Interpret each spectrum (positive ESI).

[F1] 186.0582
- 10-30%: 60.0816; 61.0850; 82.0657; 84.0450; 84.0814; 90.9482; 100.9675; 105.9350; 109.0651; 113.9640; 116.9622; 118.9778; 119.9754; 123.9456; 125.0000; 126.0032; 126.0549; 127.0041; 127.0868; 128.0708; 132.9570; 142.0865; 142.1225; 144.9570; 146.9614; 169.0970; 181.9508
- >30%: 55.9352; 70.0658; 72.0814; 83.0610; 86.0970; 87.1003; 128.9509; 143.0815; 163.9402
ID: Small ions: 128.0708 C6H10NO2+, 126.0549 C6H8NO2+, 109.0651 C7H9O+, 84.0814 C5H10N+, 84.0450 C4H6NO+, 82.0657 C5H8N+, 72.0814 C4H10N+. Observed at 0.4 min.

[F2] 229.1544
- <10%: 58.0659 [C3H8N+]; 60.0815 [C3H10N+]; 70.0658 [C4H8N+]; 72.0814 [C4H10N+]; 84.0813 [C5H10N+]; 85.0289; 86.0605 [C4H8NO+]; 86.0970 [C5H12N+]; 96.0449 [C5H6NO+]; 97.0288 [C5H5O2+]; 98.0604 [C5H8NO+]; 98.9846; 101.9641; 108.0811 [C7H10N+]; 113.9639; 114.0551 [C5H8NO2+]; 115.0392 [C5H7O3+]; 124.0758 [C7H10NO+]; 126.0914 [C7H12NO+]; 128.9509; 129.1022 [C6H13N2O+]; 141.0004; 143.0895; 146.9613; 161.9609; 170.0810 [C8H12NO3+ loss of C3H9N]; 172.0426; 188.9835; 206.8908; 211.9400; 212.0739
- 10-30%: 142.0862 [C7H12NO2+ loss of C4H9NO]
- >30%: 229.1546 [C11H21N2O3+ (precursor)]
ID: Tentative composition C11H21N2O3+. Observed at 0.4 min.

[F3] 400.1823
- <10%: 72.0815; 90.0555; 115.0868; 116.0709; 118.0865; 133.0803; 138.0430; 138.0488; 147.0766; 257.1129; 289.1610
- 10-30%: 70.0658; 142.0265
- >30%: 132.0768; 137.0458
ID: Small ions: 137.0458 C5H5N4O+, 90.0555 C3H8NO2+. Observed at 0.4 min.

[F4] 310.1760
- <10%: 71.0691; 121.0286; 127.0585; 167.1178 [C9H15N2O+]; 190.0167; 196.1164; 274.0918; 292.0486
- 10-30%: 98.0605 [C5H8NO+]; 116.0708 [C5H10NO2+]; 126.0551 [C6H8NO2+]; 195.1128 [C10H15N2O2+]; 214.1269
- >30%: 70.0658 [C4H8N+]; 213.1233 [C10H17N2O3+ loss of C5H7NO]; 310.1759 [C15H24N3O4+ (precursor)]
ID: [M+H]+ of C15H23N3O4; probably Pro-Pro-Pro, O=C(O)C1CCCN1C(=O)C1CCCN1C(=O)C1CCCN1 or a near isomer. Class: Polypeptides. Observed at 0.4 min.
Candidates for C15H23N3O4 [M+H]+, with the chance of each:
Pro-Pro-Pro, O=C(O)C1CCCN1C(=O)C1CCCN1C(=O)C1CCCN1: 78%
other: 22%

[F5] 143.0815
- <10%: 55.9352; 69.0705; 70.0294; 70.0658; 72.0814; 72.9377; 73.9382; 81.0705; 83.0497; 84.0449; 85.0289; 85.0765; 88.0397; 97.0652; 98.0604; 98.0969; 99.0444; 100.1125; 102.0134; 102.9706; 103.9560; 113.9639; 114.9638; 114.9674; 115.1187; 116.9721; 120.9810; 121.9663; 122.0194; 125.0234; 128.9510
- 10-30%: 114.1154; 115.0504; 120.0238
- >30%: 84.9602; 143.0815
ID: Ion C6H11N2O2+, likely [M+H]+ of C6H10N2O2; structure open. Observed at 0.4 min.

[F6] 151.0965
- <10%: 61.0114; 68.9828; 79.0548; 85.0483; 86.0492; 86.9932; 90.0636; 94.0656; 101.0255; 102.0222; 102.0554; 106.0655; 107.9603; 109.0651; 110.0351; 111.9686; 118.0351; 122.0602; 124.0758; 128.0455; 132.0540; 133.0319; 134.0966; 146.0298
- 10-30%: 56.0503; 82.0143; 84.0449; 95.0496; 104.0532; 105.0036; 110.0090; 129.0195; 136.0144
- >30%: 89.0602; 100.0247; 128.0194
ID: Likely Triethylene glycol, OCCOCCOCCO (C6H14O4, [M+H]+). Much of the strong signal is not assigned to this ion. Observed at 0.4 min.

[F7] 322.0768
- <10%: 56.0503 [C3H6N+]; 70.0658 [C4H8N+]; 72.0815 [C4H10N+]; 85.0483; 88.0398; 90.0378; 101.0603; 129.0184 [C5H5O4+]; 132.1021; 138.0185 [C6H4NO3+]; 156.0293 [C6H6NO4+]; 164.1071; 184.0605 [C8H10NO4+]; 190.0714 [C7H12NO5+]; 195.0483; 200.1283; 213.0588; 259.0643; 286.0566 [C11H12NO8+ loss of 2 H2O]
- 10-30%: 85.0289 [C4H5O2+]; 86.0969 [C5H12N+]; 102.0553 [C4H8NO2+]; 148.0605 [C5H10NO4+]; 166.0501 [C8H8NO3+]; 174.0399 [C6H8NO5+]; 176.0381; 222.0391; 267.1344; 276.0711 [C10H14NO8+ loss of CH2O2]
- >30%: 84.0450 [C4H6NO+]; 112.0508; 130.0500 [C5H8NO3+]; 194.0448 [C9H8NO4+]; 212.0554 [C9H10NO5+]; 240.0501 [C10H10NO6+ loss of CH6O4]; 258.0607 [C10H12NO7+ loss of CH2O2 + H2O]
ID: Ion C11H16NO10+, likely [M+H]+ of C11H15NO10; structure open. Observed at 0.4 min.
Candidates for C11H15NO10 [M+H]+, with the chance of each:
O=C(O)CCC(NC(=O)CC(O)(CC(=O)O)C(=O)O)C(=O)O: 30%
O=C(O)CCC(NC(=O)C(O)(CC(=O)O)CC(=O)O)C(=O)O: 23%
NC(CCC(=O)O)C(=O)OC(CC(=O)O)(CC(=O)O)C(=O)O: 5%
other: 42%

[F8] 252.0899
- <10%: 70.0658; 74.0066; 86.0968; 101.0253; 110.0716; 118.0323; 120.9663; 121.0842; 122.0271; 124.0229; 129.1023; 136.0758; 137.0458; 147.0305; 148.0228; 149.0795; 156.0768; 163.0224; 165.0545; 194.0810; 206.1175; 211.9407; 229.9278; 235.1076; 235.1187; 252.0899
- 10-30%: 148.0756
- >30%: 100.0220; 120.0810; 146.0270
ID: Tentative formulas, best first: C9H18NO5S+ (score 0.77, explains 56%). If right, neutral C9H17NO5S, [M+H]+. If C9H18NO5S+: peaks explained: 148.0756 C9H10NO+, 146.0270 C5H8NO2S+, 120.0810 C8H10N+, 118.0323 C4H8NOS+, 100.0220 C4H6NS+, 86.0968 C5H12N+, 70.0658 C4H8N+. Observed at 0.4 min.

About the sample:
Organism: Homo sapiens
Mass spectrometer: Q Exactive
Study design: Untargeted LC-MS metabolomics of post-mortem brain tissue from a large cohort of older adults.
This injection: material: brain tissue
Dataset: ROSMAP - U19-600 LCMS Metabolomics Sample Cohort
Tags: brain
